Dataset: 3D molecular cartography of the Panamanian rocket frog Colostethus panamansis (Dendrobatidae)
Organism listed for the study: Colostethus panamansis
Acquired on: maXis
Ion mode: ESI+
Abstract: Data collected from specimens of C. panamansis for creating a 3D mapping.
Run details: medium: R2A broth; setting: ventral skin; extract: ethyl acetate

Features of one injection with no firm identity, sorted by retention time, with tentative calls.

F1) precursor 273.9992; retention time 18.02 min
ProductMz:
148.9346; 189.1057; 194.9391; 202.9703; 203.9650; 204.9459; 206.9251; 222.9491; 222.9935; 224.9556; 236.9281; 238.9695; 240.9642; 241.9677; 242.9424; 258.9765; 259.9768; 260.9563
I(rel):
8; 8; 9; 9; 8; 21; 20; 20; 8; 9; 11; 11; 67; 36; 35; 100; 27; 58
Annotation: Reads as inorganic or metal-containing ion. (p = 0.80)

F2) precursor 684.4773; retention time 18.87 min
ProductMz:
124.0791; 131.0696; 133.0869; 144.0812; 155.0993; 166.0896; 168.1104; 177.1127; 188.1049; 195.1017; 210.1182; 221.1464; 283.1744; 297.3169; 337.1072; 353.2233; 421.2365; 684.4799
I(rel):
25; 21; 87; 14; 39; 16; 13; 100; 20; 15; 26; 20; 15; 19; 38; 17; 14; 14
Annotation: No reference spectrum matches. Formula: undetermined.

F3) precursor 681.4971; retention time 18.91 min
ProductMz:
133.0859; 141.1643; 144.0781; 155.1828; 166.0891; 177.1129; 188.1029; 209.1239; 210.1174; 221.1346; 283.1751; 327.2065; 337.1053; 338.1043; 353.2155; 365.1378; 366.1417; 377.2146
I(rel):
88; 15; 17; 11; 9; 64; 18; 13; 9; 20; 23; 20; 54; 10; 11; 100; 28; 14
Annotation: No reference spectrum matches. Formula: undetermined. By mass alone: 141.1643 C10H21+.

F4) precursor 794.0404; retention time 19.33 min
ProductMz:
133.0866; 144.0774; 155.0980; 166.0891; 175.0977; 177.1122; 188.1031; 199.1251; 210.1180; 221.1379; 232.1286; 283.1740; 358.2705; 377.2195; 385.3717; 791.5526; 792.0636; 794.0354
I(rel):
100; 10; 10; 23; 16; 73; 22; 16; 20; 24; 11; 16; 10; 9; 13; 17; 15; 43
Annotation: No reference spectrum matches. Formula: undetermined.

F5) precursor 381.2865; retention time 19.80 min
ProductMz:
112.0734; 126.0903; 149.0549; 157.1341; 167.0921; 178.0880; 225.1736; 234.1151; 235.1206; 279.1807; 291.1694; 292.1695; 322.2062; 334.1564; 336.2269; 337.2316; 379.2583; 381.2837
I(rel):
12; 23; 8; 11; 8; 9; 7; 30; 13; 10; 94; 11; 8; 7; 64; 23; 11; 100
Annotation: Ion formula probably C20H37N4O3+. This scan alone may not settle the call.

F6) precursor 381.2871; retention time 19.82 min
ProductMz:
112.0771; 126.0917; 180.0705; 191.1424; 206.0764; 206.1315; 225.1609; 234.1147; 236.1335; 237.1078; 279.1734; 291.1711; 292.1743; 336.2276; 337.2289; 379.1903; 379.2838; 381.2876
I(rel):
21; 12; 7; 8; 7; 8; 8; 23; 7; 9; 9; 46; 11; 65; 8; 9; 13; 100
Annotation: Ion formula probably C20H37N4O3+. This scan alone may not settle the call.

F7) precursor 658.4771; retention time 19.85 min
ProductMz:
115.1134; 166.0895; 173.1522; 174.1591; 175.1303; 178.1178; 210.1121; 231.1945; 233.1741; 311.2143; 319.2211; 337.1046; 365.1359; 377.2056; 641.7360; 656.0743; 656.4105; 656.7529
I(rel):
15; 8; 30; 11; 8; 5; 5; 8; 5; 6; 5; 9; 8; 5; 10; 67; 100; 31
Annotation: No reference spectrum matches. Formula: undetermined. By mass alone: 174.1591 C8H20N3O+, 115.1134 C7H15O+.

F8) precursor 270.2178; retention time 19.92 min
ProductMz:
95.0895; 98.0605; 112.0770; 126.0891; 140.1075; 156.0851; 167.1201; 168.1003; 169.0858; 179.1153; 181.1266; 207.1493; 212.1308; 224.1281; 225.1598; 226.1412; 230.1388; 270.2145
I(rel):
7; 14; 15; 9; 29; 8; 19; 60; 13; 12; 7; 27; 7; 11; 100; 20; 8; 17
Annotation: Ion formula probably C14H28N3O2+. (p = 0.86).
Annotated peaks: 270.2145 = C14H28N3O2+ (precursor) | 225.1598 = C12H21N2O2+ (loss of C2H7N) | 207.1493 = C12H19N2O+ (loss of C2H9NO) | 168.1003 = C9H14NO2+ (loss of C5H14N2) | 140.1075 = C8H14NO+ (loss of C6H14N2O) | 112.0770 = C6H10NO+ (loss of C8H18N2O) | 98.0605 = C5H8NO+ (loss of C9H20N2O)

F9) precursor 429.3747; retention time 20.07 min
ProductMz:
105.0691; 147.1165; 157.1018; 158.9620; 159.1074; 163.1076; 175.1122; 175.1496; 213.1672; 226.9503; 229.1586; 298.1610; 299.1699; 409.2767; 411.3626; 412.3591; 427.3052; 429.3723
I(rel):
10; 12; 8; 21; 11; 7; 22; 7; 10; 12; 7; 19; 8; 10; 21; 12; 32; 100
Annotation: Ion formula probably C29H49O2+. This scan alone may not settle the call.

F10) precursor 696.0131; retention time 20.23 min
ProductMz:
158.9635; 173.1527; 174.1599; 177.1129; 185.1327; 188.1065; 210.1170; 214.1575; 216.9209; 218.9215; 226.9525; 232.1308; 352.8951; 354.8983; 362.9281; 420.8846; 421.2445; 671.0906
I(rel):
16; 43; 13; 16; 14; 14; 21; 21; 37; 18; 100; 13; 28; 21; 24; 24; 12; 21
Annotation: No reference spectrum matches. Formula: undetermined. By mass alone: 174.1599 C8H20N3O+.

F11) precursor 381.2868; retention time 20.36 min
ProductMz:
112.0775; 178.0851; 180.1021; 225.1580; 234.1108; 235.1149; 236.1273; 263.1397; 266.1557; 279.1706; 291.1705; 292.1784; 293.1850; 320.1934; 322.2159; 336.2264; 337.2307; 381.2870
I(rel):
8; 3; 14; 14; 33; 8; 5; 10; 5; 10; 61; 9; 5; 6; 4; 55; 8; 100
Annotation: Likely formula C20H36N4O3 ([M+H]+, ion C20H37N4O3+).

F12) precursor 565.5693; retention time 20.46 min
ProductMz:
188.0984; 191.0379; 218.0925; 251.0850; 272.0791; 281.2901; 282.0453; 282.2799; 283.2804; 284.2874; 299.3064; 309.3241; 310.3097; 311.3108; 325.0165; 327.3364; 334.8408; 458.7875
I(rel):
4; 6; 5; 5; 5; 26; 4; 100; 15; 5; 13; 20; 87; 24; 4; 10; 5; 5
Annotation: [M+H]+ of C36H72N2O2; a weak lead is N-[2-(hexadecanoylamino)ethyl]octadecanamide, CCCCCCCCCCCCCCCCCC(=O)NCCNC(=O)CCCCCCCCCCCCCCC or something close to it. (p = 0.61).
Annotated peaks: 327.3364 = C20H43N2O+ | 310.3097 = C20H40NO+ | 309.3241 = C20H41N2+ | 299.3064 = C18H39N2O+ | 282.2799 = C18H36NO+
Structure candidates for C36H72N2O2 [M+H]+, most likely first: 0.61 N-[2-(hexadecanoylamino)ethyl]octadecanamide, CCCCCCCCCCCCCCCCCC(=O)NCCNC(=O)CCCCCCCCCCCCCCC | 0.39 other

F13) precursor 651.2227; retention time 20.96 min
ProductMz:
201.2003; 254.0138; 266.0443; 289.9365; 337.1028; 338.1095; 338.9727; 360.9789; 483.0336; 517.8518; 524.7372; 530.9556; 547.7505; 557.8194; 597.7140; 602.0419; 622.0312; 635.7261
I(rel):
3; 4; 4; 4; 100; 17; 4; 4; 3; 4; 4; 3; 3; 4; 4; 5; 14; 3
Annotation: [2M+Na]+ of C18H18O5, probably Diethylene glycol dibenzoate, O=C(OCCOCCOC(=O)c1ccccc1)c1ccccc1. Another ion of the same compound would help confirm this. (p = 0.80)
